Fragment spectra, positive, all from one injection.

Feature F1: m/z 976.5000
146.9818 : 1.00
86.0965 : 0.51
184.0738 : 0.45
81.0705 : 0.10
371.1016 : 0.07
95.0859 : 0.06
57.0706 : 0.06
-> Not annotated. RT = 347 s

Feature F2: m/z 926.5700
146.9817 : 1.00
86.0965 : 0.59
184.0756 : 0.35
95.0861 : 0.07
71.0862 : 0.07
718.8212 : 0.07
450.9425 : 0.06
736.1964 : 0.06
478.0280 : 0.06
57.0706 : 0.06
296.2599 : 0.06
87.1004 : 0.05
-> Unknown. RT = 359 s

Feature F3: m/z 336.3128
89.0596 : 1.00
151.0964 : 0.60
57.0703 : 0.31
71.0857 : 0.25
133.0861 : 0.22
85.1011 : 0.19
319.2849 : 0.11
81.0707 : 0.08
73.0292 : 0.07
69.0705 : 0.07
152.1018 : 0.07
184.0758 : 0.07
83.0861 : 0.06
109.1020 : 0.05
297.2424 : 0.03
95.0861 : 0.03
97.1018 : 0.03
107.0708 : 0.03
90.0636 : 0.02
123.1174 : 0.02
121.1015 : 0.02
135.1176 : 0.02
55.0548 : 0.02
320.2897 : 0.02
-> Likely Triethylene Glycol Monododecyl Ether, CCCCCCCCCCCCOCCOCCOCCO or a close isomer (C18H38O4, [M+NH4]+). Class: Organooxygen compounds. Estimated probability 0.78. RT = 327 s.
Peak formulas, by exact mass: 57.0703 C4H9+; 69.0705 C5H9+; 71.0857 C5H11+; 73.0292 C3H5O2+; 81.0707 C6H9+; 83.0861 C6H11+; 85.1011 C6H13+; 109.1020 C8H13+; 151.0964 C6H15O4+; 319.2849 C18H39O4+
Possible structures for C18H38O4 [M+NH4]+ (probability): Triethylene Glycol Monododecyl Ether, CCCCCCCCCCCCOCCOCCOCCO (0.78); 2-[2-[2-(10-methylundecoxy)ethoxy]ethoxy]ethanol, CC(C)CCCCCCCCCOCCOCCOCCO (0.03); none of these (0.19)

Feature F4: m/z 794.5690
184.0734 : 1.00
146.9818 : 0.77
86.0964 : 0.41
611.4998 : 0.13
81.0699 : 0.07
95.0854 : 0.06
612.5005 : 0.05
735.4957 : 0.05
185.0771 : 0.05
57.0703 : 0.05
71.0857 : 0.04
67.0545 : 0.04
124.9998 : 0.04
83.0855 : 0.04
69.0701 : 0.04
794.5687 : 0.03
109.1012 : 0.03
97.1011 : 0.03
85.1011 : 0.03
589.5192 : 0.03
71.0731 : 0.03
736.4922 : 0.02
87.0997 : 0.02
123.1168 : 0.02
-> Tentative composition C45H81NO8P+. RT = 352 s.
Peak formulas, by exact mass: 57.0703 C4H9+; 67.0545 C5H7+; 71.0857 C5H11+; 81.0699 C6H9+; 86.0964 C5H12N+; 95.0854 C7H11+; 184.0734 C5H15NO4P+; 735.4957 C42H72O8P+; 794.5687 precursor

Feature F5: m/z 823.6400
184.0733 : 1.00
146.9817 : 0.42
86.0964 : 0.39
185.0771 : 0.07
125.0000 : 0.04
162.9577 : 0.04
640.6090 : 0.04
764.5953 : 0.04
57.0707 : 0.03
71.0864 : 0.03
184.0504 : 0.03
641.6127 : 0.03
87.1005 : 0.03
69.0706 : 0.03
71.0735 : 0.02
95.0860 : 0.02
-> A weak lead: PC O-40:5, C48H88NO7P, [M+H]+. What was isolated is the M+1 isotope of that ion. Estimated probability 0.56. RT = 350 s

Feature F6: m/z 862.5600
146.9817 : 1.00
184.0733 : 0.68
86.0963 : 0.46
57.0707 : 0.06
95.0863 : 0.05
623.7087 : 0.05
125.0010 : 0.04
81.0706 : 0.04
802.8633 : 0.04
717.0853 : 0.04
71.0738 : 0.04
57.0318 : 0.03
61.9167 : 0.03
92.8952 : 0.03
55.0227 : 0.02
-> Tentative composition C46H82NNaO10P+. This ion alone may not settle the call. Estimated probability 0.63. RT = 357 s.
Peak formulas, by exact mass: 57.0707 C4H9+; 81.0706 C6H9+; 86.0963 C5H12N+; 95.0863 C7H11+; 146.9817 C2H5NaO4P+

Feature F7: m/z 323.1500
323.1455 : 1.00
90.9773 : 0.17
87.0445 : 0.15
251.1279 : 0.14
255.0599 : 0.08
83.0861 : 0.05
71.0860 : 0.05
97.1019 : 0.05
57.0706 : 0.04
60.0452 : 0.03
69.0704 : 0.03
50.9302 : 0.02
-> Unassigned. RT = 369 s

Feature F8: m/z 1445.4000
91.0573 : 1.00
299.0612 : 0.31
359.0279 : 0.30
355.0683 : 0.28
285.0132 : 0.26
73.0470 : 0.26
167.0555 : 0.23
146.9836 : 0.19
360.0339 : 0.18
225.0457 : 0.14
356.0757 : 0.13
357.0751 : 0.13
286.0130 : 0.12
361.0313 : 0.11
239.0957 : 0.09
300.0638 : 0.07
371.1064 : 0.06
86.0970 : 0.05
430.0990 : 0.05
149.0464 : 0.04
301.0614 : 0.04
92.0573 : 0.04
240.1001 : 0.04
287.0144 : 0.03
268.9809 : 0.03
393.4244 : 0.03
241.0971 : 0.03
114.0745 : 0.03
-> Reads as siloxane background ion. Estimated probability 0.95. RT = 385 s

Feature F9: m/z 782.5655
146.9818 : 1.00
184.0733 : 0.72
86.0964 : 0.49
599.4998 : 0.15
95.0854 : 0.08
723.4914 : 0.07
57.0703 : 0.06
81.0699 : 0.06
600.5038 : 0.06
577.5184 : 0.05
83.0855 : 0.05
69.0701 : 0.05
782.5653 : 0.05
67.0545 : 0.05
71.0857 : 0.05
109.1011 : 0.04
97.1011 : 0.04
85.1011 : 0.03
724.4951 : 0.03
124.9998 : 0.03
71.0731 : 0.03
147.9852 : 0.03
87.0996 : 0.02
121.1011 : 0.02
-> C42H82NNaO8P+; most likely C42H82NO8P as [M+Na]+. No structure assigned. Class: Glycerophospholipids. Estimated probability 0.74. RT = 341 s.
Peak formulas, by exact mass: 57.0703 C4H9+; 67.0545 C5H7+; 69.0701 C5H9+; 71.0857 C5H11+; 81.0699 C6H9+; 83.0855 C6H11+; 86.0964 C5H12N+; 95.0854 C7H11+; 109.1011 C8H13+; 146.9818 C2H5NaO4P+; 723.4914 C39H73NaO8P+; 782.5653 precursor

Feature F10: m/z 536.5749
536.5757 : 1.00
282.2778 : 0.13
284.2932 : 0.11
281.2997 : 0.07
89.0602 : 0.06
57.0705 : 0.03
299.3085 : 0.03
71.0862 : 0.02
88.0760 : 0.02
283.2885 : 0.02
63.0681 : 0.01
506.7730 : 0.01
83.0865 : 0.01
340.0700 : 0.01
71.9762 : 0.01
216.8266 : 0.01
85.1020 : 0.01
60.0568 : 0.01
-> C36H74NO+; most likely C36H73NO as [M+H]+. No structure assigned. Class: Fatty Acyls. This scan alone may not settle the call. Estimated probability 0.90. RT = 344 s.
Peak formulas, by exact mass: 57.0705 C4H9+; 71.0862 C5H11+; 83.0865 C6H11+; 85.1020 C6H13+; 88.0760 C4H10NO+; 282.2778 C18H36NO+; 284.2932 C18H38NO+; 536.5757 precursor
Possible structures for C36H73NO [M+H]+ (probability): N-octadecyloctadecanamide, CCCCCCCCCCCCCCCCCCNC(=O)CCCCCCCCCCCCCCCCC (0.27); CCCCCCCCCCCCCCCCCCNC(=O)CCCCCCCCCCCCCCC(C)C (in silico) (0.04); 16-methyl-N-(16-methylheptadecyl)heptadecanamide, CC(C)CCCCCCCCCCCCCCCNC(=O)CCCCCCCCCCCCCCC(C)C (0.04); none of these (0.65)

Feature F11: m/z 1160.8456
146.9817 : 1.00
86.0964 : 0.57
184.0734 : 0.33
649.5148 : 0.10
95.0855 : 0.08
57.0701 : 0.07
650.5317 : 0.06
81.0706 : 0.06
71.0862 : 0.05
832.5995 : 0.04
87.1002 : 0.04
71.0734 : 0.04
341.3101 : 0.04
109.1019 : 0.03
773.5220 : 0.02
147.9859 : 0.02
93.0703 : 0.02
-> Unknown. RT = 333 s

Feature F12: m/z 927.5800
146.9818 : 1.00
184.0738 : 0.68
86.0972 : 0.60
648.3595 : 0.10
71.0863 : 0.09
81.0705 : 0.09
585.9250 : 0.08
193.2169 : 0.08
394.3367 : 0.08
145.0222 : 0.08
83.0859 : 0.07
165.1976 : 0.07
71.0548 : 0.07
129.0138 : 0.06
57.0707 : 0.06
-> Unassigned. RT = 364 s

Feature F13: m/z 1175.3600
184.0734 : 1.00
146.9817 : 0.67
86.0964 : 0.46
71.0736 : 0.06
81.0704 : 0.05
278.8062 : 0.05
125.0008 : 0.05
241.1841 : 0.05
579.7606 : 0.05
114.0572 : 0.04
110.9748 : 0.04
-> Unassigned. RT = 357 s

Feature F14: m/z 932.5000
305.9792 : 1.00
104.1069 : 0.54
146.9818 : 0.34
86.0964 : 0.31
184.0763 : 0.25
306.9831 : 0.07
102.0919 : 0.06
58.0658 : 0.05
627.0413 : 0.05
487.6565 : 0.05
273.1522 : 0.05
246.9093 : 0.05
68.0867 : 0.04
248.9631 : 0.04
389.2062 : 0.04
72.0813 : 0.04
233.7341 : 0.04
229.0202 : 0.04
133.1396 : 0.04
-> Unassigned. RT = 346 s

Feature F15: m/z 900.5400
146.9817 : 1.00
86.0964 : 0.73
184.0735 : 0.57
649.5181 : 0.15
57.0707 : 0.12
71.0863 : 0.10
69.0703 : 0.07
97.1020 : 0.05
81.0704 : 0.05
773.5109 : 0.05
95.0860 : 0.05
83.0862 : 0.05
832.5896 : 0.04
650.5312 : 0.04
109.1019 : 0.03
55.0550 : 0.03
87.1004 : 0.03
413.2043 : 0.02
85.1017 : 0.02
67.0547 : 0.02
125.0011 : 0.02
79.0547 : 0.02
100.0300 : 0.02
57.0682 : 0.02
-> Unassigned. RT = 346 s

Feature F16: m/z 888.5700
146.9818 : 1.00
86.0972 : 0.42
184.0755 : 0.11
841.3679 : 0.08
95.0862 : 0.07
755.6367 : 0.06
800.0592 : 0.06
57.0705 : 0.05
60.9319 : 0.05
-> C48H84NNaO10P+; most likely C48H84NO10P as [M+Na]+. No structure assigned. Class: Glycerophospholipids. Estimated probability 0.73. RT = 375 s.
Peak formulas, by exact mass: 57.0705 C4H9+; 86.0972 C5H12N+; 95.0862 C7H11+; 146.9818 C2H5NaO4P+; 184.0755 C12H10NO+

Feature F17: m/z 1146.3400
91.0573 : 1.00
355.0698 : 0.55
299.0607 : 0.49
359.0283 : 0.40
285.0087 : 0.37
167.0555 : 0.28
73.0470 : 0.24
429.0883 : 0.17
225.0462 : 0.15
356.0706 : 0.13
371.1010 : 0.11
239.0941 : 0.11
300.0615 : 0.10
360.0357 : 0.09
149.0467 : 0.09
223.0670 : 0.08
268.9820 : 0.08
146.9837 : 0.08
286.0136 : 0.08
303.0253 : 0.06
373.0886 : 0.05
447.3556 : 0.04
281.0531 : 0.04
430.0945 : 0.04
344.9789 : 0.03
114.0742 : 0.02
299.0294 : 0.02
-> Reads as siloxane background ion. Estimated probability 0.95. RT = 349 s

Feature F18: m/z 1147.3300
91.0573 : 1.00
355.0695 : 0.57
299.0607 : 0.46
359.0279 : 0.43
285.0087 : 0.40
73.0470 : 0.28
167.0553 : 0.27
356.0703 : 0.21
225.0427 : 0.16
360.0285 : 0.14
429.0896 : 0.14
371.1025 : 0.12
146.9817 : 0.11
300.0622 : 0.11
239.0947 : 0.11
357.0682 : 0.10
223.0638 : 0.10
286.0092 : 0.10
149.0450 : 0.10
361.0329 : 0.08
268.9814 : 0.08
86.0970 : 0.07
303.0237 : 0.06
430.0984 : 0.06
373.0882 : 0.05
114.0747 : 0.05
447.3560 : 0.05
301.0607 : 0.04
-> Reads as siloxane background ion. Estimated probability 0.95. RT = 359 s

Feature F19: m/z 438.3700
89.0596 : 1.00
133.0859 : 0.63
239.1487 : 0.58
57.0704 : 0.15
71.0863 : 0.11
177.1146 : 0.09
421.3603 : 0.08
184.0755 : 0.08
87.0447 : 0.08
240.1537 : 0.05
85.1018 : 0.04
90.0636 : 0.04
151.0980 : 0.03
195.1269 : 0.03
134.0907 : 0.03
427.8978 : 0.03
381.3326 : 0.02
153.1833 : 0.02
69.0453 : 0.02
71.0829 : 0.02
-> Unassigned. RT = 332 s

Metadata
Instrument: Q Exactive
Study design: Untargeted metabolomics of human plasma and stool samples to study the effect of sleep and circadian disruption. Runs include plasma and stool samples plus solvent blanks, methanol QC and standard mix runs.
Sample metadata: method: C18 RP-UHPLC, positive mode, Q Exactive; run type: blank
Study: ONR HumanStudy
Keywords: Sleep
Accession: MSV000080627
